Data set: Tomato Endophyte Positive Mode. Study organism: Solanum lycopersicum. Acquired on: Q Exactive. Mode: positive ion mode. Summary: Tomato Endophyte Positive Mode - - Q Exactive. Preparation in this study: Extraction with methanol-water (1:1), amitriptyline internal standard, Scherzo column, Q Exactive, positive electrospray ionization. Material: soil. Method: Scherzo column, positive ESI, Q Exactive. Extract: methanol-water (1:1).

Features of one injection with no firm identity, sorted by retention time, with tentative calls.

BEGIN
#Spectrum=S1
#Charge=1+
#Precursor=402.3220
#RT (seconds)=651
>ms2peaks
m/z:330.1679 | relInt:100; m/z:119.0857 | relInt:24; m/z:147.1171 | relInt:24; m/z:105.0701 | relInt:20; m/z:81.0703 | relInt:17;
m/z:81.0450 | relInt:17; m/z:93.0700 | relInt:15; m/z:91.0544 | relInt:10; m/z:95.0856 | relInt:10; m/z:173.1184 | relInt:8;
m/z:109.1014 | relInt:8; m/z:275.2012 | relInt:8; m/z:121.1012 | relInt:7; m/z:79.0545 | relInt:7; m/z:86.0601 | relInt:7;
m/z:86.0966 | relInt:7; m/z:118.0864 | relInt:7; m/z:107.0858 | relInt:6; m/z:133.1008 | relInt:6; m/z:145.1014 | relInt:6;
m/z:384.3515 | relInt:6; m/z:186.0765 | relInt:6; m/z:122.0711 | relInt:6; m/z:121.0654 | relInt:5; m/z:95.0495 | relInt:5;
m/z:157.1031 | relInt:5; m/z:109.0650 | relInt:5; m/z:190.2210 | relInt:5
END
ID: Best ion formula, uncertain: C22H44NO5+. This scan alone may not settle the call.

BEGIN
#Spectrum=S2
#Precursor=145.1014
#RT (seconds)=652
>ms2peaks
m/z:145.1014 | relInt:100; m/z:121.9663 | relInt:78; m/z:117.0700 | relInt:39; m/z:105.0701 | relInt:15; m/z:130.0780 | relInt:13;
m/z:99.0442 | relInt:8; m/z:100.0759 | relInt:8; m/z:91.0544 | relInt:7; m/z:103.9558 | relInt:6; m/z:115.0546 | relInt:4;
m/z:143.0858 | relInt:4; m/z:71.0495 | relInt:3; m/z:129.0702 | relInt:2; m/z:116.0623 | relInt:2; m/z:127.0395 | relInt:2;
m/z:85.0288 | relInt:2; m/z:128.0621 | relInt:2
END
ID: Composition C11H13+; not identified further. May be an in-source fragment.

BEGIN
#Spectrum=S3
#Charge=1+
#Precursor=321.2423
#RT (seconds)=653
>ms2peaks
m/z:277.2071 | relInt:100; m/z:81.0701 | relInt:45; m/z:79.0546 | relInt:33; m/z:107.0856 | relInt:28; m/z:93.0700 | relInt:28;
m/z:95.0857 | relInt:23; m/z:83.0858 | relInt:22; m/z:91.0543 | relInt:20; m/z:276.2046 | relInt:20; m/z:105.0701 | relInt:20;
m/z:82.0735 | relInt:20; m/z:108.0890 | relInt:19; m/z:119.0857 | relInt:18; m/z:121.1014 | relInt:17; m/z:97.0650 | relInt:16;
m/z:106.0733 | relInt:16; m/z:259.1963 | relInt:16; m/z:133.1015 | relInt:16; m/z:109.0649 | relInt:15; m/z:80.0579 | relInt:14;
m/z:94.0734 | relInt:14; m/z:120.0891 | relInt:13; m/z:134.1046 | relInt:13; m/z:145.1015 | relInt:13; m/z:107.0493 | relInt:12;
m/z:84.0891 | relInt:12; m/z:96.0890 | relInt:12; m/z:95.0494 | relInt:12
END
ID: Likely formula C20H32O3 ([M+H]+, ion C20H33O3+).
Peak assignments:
145.1015 C11H13+ (C9H20O3 lost)
119.0857 C9H11+
109.0649 C7H9O+
107.0856 C8H11+
107.0493 C7H7O+
105.0701 C8H9+
97.0650 C6H9O+
95.0857 C7H11+
95.0494 C6H7O+
93.0700 C7H9+
91.0543 C7H7+
83.0858 C6H11+
81.0701 C6H9+
79.0546 C6H7+

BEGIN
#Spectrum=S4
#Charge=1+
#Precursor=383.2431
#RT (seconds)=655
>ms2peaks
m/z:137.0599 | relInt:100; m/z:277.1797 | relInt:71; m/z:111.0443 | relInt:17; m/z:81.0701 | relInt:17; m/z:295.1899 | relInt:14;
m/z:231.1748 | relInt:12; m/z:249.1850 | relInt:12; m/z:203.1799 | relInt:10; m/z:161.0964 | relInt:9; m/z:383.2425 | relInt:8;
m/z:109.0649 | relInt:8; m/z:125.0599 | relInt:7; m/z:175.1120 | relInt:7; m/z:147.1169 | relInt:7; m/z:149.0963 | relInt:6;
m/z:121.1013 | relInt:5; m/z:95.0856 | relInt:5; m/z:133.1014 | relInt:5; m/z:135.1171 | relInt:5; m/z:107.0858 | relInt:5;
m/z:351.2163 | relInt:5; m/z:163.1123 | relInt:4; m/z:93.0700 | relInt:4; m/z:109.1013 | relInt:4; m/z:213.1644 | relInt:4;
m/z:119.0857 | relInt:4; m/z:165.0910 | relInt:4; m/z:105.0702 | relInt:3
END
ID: Likely formula C21H34O6 ([M+H]+, ion C21H35O6+).
Peak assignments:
383.2425 C21H35O6+ (precursor)
351.2163 C20H31O5+ (CH4O lost)
295.1899 C17H27O4+ (C4H8O2 lost)
277.1797 C17H25O3+ (C4H10O3 lost)
249.1850 C16H25O2+ (C5H10O4 lost)
231.1748 C16H23O+ (C5H12O5 lost)
203.1799 C15H23+ (C6H12O6 lost)
175.1120 C12H15O+
163.1123 C11H15O+
161.0964 C11H13O+
149.0963 C10H13O+
147.1169 C11H15+
137.0599 C8H9O2+
135.1171 C10H15+
125.0599 C7H9O2+
111.0443 C6H7O2+
109.1013 C8H13+
109.0649 C7H9O+
107.0858 C8H11+
95.0856 C7H11+
93.0700 C7H9+
81.0701 C6H9+

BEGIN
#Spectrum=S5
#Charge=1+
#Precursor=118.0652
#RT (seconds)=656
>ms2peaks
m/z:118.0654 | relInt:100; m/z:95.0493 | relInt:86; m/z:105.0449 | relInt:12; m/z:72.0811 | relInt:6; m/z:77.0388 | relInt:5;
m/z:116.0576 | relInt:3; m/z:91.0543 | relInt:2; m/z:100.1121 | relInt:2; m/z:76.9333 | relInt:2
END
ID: Best ion formula, uncertain: C8H8N+.

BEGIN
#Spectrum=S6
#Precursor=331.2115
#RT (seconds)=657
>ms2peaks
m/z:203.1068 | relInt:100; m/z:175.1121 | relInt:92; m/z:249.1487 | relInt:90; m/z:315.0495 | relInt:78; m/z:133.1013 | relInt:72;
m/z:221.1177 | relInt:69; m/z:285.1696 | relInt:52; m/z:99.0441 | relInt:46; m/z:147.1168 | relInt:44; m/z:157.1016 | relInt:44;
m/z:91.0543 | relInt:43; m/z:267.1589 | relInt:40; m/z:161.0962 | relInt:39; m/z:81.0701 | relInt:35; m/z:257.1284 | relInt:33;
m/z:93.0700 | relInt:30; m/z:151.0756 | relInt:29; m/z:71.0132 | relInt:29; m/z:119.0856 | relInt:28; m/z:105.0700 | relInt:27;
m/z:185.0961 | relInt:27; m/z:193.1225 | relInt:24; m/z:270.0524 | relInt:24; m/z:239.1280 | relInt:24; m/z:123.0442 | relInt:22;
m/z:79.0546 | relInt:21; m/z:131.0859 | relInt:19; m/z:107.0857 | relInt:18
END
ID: Likely formula C17H30O6 ([M+H]+, ion C17H31O6+).
Peak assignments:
285.1696 C15H25O5+ (C2H6O lost)
267.1589 C15H23O4+ (C2H8O2 lost)
249.1487 C15H21O3+ (C2H10O3 lost)
175.1121 C12H15O+ (C5H16O5 lost)
161.0962 C11H13O+ (C6H18O5 lost)
157.1016 C12H13+ (C5H18O6 lost)
151.0756 C9H11O2+ (C8H20O4 lost)
147.1168 C11H15+ (C6H16O6 lost)
131.0859 C10H11+
123.0442 C7H7O2+
119.0856 C9H11+
107.0857 C8H11+
105.0700 C8H9+
99.0441 C5H7O2+
93.0700 C7H9+
91.0543 C7H7+
81.0701 C6H9+
79.0546 C6H7+
71.0132 C3H3O2+

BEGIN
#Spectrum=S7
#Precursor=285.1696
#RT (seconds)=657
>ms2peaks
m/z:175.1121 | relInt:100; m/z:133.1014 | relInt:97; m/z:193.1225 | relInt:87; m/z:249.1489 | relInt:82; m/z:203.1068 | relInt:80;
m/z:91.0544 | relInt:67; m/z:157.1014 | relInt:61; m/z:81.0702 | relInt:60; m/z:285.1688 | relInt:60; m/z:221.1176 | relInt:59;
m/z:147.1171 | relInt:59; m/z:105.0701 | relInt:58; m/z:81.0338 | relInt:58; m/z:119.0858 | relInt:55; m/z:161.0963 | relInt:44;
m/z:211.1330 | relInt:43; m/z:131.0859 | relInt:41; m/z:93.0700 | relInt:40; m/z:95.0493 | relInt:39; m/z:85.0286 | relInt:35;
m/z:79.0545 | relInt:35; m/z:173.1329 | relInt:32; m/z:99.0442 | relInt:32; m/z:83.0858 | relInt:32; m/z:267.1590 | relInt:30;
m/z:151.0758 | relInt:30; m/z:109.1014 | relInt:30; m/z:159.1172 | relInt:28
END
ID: Likely formula C15H24O5 ([M+H]+, ion C15H25O5+).
Peak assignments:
285.1688 C15H25O5+ (precursor)
267.1590 C15H23O4+ (H2O lost)
249.1489 C15H21O3+ (2 H2O lost)
221.1176 C13H17O3+ (C2H8O2 lost)
211.1330 C12H19O3+ (C3H6O2 lost)
203.1068 C13H15O2+ (C2H10O3 lost)
193.1225 C12H17O2+ (C3H8O3 lost)
175.1121 C12H15O+ (C3H10O4 lost)
173.1329 C13H17+ (C2H8O5 lost)
159.1172 C12H15+ (C3H10O5 lost)
157.1014 C12H13+ (C3H12O5 lost)
151.0758 C9H11O2+ (C6H14O3 lost)
147.1171 C11H15+ (C4H10O5 lost)
131.0859 C10H11+ (C5H14O5 lost)
119.0858 C9H11+ (C6H14O5 lost)
109.1014 C8H13+ (C7H12O5 lost)
105.0701 C8H9+ (C7H16O5 lost)
99.0442 C5H7O2+ (C10H18O3 lost)
95.0493 C6H7O+ (C9H18O4 lost)
93.0700 C7H9+ (C8H16O5 lost)
91.0544 C7H7+ (C8H18O5 lost)
85.0286 C4H5O2+
83.0858 C6H11+
81.0702 C6H9+
81.0338 C5H5O+
79.0545 C6H7+

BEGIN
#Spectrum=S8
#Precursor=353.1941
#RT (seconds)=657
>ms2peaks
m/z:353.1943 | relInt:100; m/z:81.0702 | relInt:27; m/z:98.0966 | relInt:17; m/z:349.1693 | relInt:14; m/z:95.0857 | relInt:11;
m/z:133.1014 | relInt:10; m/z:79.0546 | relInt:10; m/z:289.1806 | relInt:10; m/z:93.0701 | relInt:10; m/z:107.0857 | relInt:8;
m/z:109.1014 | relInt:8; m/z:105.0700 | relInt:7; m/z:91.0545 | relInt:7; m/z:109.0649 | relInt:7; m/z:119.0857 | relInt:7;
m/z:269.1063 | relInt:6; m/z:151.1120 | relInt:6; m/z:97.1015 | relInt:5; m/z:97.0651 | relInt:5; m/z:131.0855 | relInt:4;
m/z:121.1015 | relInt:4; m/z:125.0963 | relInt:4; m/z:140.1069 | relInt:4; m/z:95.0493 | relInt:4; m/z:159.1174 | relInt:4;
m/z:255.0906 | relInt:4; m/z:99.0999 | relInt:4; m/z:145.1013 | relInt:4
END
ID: Likely formula C17H30O6 ([M+Na]+, ion C17H30NaO6+). Another ion of the same compound would help confirm this.
Peak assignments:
353.1943 C17H30NaO6+ (precursor)
159.1174 C12H15+ (C5H15NaO6 lost)
151.1120 C10H15O+
145.1013 C11H13+
131.0855 C10H11+
125.0963 C8H13O+
119.0857 C9H11+
109.1014 C8H13+
109.0649 C7H9O+
107.0857 C8H11+
105.0700 C8H9+
97.1015 C7H13+
97.0651 C6H9O+
95.0857 C7H11+
95.0493 C6H7O+
93.0701 C7H9+
91.0545 C7H7+
81.0702 C6H9+
79.0546 C6H7+

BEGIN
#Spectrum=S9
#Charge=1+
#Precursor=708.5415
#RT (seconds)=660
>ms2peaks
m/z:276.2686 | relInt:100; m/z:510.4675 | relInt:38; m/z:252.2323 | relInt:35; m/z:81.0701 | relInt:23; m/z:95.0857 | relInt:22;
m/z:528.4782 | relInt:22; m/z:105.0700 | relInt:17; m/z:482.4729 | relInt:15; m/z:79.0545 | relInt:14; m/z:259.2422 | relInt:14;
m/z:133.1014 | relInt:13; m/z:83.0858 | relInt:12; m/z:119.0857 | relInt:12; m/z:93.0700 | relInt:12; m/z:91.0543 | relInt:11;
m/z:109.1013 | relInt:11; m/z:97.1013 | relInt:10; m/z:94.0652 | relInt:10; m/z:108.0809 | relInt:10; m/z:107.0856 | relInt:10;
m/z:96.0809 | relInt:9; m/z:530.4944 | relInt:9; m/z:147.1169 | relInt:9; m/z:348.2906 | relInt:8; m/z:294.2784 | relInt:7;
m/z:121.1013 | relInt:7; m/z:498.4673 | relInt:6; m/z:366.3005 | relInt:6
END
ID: A weak lead: HexCer 35:4;O2, C41H73NO8, [M+H]+.
Peak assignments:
530.4944 C35H64NO2+ (C6H10O6 lost)
528.4782 C35H62NO2+ (C6H12O6 lost)
510.4675 C35H60NO+ (C6H14O7 lost)
498.4673 C34H60NO+
482.4729 C34H60N+
366.3005 C22H40NO3+
348.2906 C22H38NO2+
294.2784 C19H36NO+
276.2686 C19H34N+
259.2422 C19H31+
252.2323 C16H30NO+
147.1169 C11H15+
119.0857 C9H11+
109.1013 C8H13+
108.0809 C7H10N+
107.0856 C8H11+
105.0700 C8H9+
97.1013 C7H13+
96.0809 C6H10N+
95.0857 C7H11+
94.0652 C6H8N+
93.0700 C7H9+
91.0543 C7H7+
83.0858 C6H11+
81.0701 C6H9+
79.0545 C6H7+

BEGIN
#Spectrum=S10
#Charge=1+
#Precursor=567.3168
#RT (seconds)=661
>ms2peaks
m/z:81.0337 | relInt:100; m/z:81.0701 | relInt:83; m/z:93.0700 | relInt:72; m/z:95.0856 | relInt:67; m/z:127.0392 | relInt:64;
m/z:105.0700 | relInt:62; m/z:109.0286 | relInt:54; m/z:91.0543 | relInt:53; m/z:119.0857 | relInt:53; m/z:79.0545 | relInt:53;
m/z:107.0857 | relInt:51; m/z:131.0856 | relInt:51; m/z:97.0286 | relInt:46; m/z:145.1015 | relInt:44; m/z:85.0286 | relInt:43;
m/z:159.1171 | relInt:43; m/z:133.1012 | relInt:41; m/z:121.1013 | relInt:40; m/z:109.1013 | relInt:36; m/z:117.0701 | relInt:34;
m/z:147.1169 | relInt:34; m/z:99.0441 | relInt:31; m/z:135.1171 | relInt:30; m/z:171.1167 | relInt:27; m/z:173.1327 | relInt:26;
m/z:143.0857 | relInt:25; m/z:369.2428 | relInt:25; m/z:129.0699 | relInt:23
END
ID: Likely formula C30H46O10 ([M+H]+, ion C30H47O10+).
Peak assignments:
369.2428 C24H33O3+ (C6H14O7 lost)
173.1327 C13H17+
171.1167 C13H15+
159.1171 C12H15+
147.1169 C11H15+
145.1015 C11H13+
143.0857 C11H11+
135.1171 C10H15+
131.0856 C10H11+
129.0699 C10H9+
127.0392 C6H7O3+
119.0857 C9H11+
117.0701 C9H9+
109.1013 C8H13+
109.0286 C6H5O2+
107.0857 C8H11+
105.0700 C8H9+
99.0441 C5H7O2+
97.0286 C5H5O2+
95.0856 C7H11+
93.0700 C7H9+
91.0543 C7H7+
85.0286 C4H5O2+
81.0701 C6H9+
81.0337 C5H5O+
79.0545 C6H7+

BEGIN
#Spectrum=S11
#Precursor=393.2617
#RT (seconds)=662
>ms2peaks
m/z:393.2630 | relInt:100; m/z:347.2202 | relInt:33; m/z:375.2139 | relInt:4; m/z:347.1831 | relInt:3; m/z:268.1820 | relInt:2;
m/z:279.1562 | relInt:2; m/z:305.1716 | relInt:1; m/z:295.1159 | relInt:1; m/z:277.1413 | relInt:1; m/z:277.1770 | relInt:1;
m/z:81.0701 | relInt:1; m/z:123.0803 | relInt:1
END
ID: Ranked ion formulas (unconfirmed): C21H38NaO5+ (77% of fragment height). Precursor loses C2H6O to 347.2202.

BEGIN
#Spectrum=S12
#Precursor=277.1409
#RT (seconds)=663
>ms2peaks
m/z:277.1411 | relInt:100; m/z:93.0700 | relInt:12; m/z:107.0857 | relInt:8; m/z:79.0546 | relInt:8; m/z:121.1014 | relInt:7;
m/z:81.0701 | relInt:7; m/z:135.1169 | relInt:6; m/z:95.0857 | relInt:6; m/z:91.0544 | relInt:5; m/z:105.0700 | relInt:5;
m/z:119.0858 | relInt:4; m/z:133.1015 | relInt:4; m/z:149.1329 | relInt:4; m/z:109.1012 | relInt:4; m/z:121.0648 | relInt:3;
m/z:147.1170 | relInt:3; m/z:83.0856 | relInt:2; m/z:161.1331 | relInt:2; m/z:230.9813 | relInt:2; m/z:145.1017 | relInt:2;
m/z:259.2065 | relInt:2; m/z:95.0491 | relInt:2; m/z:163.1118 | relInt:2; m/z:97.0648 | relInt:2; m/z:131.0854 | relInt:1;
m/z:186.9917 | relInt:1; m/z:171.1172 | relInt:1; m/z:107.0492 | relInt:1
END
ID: Likely formula C14H22O4 ([M+Na]+, ion C14H22NaO4+).
Peak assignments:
277.1411 C14H22NaO4+ (precursor)
171.1172 C13H15+ (CH7NaO4 lost)
163.1118 C11H15O+ (C3H7NaO3 lost)
161.1331 C12H17+ (C2H5NaO4 lost)
149.1329 C11H17+ (C3H5NaO4 lost)
147.1170 C11H15+ (C3H7NaO4 lost)
145.1017 C11H13+ (C3H9NaO4 lost)
135.1169 C10H15+ (C4H7NaO4 lost)
131.0854 C10H11+ (C4H11NaO4 lost)
121.0648 C8H9O+ (C6H13NaO3 lost)
119.0858 C9H11+ (C5H11NaO4 lost)
109.1012 C8H13+ (C6H9NaO4 lost)
107.0857 C8H11+ (C6H11NaO4 lost)
107.0492 C7H7O+ (C7H15NaO3 lost)
105.0700 C8H9+ (C6H13NaO4 lost)
97.0648 C6H9O+ (C8H13NaO3 lost)
95.0857 C7H11+ (C7H11NaO4 lost)
95.0491 C6H7O+ (C8H15NaO3 lost)
93.0700 C7H9+ (C7H13NaO4 lost)
91.0544 C7H7+ (C7H15NaO4 lost)
83.0856 C6H11+ (C8H11NaO4 lost)
81.0701 C6H9+ (C8H13NaO4 lost)
79.0546 C6H7+ (C8H15NaO4 lost)

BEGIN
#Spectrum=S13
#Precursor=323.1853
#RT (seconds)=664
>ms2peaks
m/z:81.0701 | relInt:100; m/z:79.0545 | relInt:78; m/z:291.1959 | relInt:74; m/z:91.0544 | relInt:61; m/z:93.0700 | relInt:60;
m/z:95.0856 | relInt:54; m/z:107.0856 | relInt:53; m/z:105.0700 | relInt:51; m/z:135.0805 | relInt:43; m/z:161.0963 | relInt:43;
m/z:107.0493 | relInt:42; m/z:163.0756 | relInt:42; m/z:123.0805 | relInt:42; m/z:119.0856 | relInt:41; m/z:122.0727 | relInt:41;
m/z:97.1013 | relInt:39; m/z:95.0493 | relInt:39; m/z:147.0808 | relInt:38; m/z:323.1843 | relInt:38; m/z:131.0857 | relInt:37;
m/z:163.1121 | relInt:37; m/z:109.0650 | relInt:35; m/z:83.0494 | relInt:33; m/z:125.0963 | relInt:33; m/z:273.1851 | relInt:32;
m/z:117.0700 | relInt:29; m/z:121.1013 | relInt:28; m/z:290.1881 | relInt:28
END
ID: Likely formula C18H26O5 ([M+H]+, ion C18H27O5+).
Peak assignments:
323.1843 C18H27O5+ (precursor)
163.1121 C11H15O+ (C7H12O4 lost)
163.0756 C10H11O2+ (C8H16O3 lost)
161.0963 C11H13O+ (C7H14O4 lost)
147.0808 C10H11O+ (C8H16O4 lost)
135.0805 C9H11O+ (C9H16O4 lost)
131.0857 C10H11+ (C8H16O5 lost)
125.0963 C8H13O+ (C10H14O4 lost)
123.0805 C8H11O+
122.0727 C8H10O+•
119.0856 C9H11+
117.0700 C9H9+
109.0650 C7H9O+
107.0856 C8H11+
107.0493 C7H7O+
105.0700 C8H9+
97.1013 C7H13+
95.0856 C7H11+
95.0493 C6H7O+
93.0700 C7H9+
91.0544 C7H7+
83.0494 C5H7O+
81.0701 C6H9+
79.0545 C6H7+

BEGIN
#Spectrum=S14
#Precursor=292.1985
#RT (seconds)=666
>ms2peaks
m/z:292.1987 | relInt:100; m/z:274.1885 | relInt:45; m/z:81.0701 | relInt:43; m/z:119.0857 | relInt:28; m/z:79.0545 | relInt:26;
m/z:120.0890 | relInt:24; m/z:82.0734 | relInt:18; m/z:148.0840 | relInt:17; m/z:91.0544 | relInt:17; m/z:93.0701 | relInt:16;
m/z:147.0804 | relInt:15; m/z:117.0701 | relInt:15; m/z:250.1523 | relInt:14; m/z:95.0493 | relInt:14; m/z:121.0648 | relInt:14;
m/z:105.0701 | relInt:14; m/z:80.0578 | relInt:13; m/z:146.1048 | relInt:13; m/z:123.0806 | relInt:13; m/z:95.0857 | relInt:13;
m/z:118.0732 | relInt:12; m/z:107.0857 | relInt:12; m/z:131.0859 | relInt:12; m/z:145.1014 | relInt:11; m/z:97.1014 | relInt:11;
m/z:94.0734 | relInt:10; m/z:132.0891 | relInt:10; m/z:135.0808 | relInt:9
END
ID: Composition C18H27O3+; not identified further. The selected precursor is its M+1 isotope peak.

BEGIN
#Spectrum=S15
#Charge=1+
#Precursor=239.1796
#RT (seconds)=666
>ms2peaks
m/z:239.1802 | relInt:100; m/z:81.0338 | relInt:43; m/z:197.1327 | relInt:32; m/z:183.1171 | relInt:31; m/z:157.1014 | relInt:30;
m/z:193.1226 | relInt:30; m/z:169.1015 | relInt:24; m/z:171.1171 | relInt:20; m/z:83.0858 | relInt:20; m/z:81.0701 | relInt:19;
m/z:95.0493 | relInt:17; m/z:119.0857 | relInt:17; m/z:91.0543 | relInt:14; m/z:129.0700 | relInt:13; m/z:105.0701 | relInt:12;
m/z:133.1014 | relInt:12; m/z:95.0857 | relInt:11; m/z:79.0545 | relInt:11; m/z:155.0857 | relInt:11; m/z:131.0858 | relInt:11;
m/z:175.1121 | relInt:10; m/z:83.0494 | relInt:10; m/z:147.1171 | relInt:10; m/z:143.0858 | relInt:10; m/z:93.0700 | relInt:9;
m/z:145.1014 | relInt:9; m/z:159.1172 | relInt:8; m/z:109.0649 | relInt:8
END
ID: Composition C18H23+; not identified further.
Peak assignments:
239.1802 C18H23+ (precursor)
197.1327 C15H17+ (C3H6 lost)
183.1171 C14H15+ (C4H8 lost)
171.1171 C13H15+ (C5H8 lost)
169.1015 C13H13+ (C5H10 lost)
159.1172 C12H15+ (C6H8 lost)
157.1014 C12H13+ (C6H10 lost)
155.0857 C12H11+ (C6H12 lost)
147.1171 C11H15+ (C7H8 lost)
145.1014 C11H13+ (C7H10 lost)
143.0858 C11H11+ (C7H12 lost)
131.0858 C10H11+ (C8H12 lost)
129.0700 C10H9+ (C8H14 lost)
119.0857 C9H11+ (C9H12 lost)
105.0701 C8H9+ (C10H14 lost)
95.0857 C7H11+ (C11H12 lost)
93.0700 C7H9+ (C11H14 lost)
91.0543 C7H7+ (C11H16 lost)
83.0858 C6H11+ (C12H12 lost)
81.0701 C6H9+ (C12H14 lost)
79.0545 C6H7+ (C12H16 lost)

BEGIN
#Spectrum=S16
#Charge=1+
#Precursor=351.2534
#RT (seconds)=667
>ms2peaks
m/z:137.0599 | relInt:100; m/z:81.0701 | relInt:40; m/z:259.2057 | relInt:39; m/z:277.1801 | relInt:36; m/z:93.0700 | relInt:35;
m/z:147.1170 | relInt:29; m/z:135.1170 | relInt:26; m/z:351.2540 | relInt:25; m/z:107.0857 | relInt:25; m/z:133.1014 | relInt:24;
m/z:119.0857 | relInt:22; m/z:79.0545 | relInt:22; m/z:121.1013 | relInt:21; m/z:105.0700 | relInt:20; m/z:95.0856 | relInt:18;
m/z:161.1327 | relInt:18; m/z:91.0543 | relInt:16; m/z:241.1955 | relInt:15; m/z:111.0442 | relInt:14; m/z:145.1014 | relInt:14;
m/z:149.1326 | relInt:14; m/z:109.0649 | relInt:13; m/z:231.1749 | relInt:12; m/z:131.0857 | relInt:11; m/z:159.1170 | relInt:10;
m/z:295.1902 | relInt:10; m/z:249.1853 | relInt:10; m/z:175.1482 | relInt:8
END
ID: A weak lead: MG 18:4, C21H34O4, [M+H]+.
Peak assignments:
351.2540 C21H35O4+ (precursor)
295.1902 C17H27O4+ (C4H8 lost)
277.1801 C17H25O3+ (C4H10O lost)
259.2057 C18H27O+ (C3H8O3 lost)
249.1853 C16H25O2+ (C5H10O2 lost)
241.1955 C18H25+ (C3H10O4 lost)
231.1749 C16H23O+ (C5H12O3 lost)
175.1482 C13H19+ (C8H16O4 lost)
161.1327 C12H17+ (C9H18O4 lost)
159.1170 C12H15+ (C9H20O4 lost)
149.1326 C11H17+
147.1170 C11H15+
145.1014 C11H13+
137.0599 C8H9O2+
135.1170 C10H15+
131.0857 C10H11+
119.0857 C9H11+
111.0442 C6H7O2+
109.0649 C7H9O+
107.0857 C8H11+
105.0700 C8H9+
95.0856 C7H11+
93.0700 C7H9+
91.0543 C7H7+
81.0701 C6H9+
79.0545 C6H7+

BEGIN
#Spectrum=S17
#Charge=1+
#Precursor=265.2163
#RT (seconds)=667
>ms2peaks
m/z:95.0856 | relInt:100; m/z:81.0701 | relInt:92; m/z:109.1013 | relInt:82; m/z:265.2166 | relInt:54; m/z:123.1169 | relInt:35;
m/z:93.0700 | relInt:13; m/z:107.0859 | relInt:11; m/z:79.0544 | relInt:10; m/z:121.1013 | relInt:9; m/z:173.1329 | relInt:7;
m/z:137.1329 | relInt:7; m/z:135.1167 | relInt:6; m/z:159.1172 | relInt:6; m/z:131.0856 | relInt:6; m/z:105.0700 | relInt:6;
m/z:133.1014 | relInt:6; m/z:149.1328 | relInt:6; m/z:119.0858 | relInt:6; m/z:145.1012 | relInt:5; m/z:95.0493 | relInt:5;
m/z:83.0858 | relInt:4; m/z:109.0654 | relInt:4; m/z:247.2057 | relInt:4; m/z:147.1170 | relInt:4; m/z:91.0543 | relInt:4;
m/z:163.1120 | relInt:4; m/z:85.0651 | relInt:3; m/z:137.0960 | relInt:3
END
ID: A weak lead: FA 16:3 methyl ester, C17H28O2, [M+H]+.
Peak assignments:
265.2166 C17H29O2+ (precursor)
247.2057 C17H27O+ (H2O lost)
149.1328 C11H17+ (C6H12O2 lost)
147.1170 C11H15+ (C6H14O2 lost)
145.1012 C11H13+ (C6H16O2 lost)
137.1329 C10H17+ (C7H12O2 lost)
135.1167 C10H15+ (C7H14O2 lost)
131.0856 C10H11+ (C7H18O2 lost)
123.1169 C9H15+ (C8H14O2 lost)
119.0858 C9H11+ (C8H18O2 lost)
109.1013 C8H13+ (C9H16O2 lost)
109.0654 C7H9O+ (C10H20O lost)
107.0859 C8H11+ (C9H18O2 lost)
105.0700 C8H9+ (C9H20O2 lost)
95.0856 C7H11+ (C10H18O2 lost)
95.0493 C6H7O+ (C11H22O lost)
93.0700 C7H9+ (C10H20O2 lost)
83.0858 C6H11+ (C11H18O2 lost)
81.0701 C6H9+ (C11H20O2 lost)
79.0544 C6H7+ (C11H22O2 lost)

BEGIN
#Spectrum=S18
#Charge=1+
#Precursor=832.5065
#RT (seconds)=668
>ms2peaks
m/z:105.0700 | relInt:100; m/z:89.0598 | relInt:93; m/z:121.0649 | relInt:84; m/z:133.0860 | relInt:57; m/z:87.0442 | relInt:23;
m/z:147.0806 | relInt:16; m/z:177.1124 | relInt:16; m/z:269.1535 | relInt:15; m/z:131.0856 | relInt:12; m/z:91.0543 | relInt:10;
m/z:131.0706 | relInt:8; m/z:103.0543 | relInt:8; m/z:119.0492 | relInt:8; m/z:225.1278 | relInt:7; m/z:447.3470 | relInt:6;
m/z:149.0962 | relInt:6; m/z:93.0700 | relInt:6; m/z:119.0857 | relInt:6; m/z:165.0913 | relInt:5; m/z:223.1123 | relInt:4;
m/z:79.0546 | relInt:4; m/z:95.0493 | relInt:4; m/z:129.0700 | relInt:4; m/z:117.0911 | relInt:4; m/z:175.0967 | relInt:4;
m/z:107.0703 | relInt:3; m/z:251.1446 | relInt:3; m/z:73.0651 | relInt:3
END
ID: Likely formula C42H70O15 ([M+NH4]+, ion C42H74NO15+).
Peak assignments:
447.3470 C28H47O4+
269.1535 C18H21O2+
225.1278 C16H17O+
223.1123 C16H15O+
177.1124 C8H17O4+
165.0913 C10H13O2+
149.0962 C10H13O+
147.0806 C10H11O+
131.0856 C10H11+
131.0706 C6H11O3+
121.0649 C8H9O+
119.0857 C9H11+
119.0492 C8H7O+
105.0700 C8H9+
103.0543 C8H7+
93.0700 C7H9+
91.0543 C7H7+
89.0598 C4H9O2+
87.0442 C4H7O2+

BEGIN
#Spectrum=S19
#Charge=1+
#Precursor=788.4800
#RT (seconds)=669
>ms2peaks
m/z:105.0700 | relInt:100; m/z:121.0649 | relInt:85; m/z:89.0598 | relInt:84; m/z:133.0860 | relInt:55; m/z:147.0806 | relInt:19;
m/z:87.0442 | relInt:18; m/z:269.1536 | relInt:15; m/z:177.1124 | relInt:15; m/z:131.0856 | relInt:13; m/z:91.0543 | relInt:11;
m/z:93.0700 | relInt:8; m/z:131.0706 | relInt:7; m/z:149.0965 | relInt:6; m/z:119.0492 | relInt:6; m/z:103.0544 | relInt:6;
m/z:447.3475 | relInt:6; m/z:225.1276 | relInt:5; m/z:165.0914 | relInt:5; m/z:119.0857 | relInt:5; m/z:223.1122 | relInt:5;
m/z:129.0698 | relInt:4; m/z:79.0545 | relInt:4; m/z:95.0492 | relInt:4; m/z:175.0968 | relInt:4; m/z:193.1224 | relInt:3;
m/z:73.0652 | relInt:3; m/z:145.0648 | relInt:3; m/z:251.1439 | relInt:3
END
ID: Likely formula C40H66O14 ([M+NH4]+, ion C40H70NO14+).
Peak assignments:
447.3475 C28H47O4+
269.1536 C18H21O2+
225.1276 C16H17O+
223.1122 C16H15O+
177.1124 C8H17O4+
165.0914 C10H13O2+
149.0965 C10H13O+
147.0806 C10H11O+
131.0856 C10H11+
131.0706 C6H11O3+
129.0698 C10H9+
121.0649 C8H9O+
119.0857 C9H11+
119.0492 C8H7O+
105.0700 C8H9+
103.0544 C8H7+
93.0700 C7H9+
91.0543 C7H7+
89.0598 C4H9O2+
87.0442 C4H7O2+
79.0545 C6H7+
